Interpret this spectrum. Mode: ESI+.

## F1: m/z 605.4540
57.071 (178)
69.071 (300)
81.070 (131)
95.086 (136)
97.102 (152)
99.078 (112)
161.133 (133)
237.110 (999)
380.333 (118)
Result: Fragments with one fitting formula: 161.133 C12H17+, 97.102 C7H13+, 95.086 C7H11+, 81.070 C6H9+, 69.071 C5H9+. Formula: undetermined. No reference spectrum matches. Retention 1217 s.

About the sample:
Source: Homo sapiens
Acquired on: Q Exactive Plus
Clinical group: lean, no diabetes
Material: blood plasma
Extract: MTBE/methanol
Data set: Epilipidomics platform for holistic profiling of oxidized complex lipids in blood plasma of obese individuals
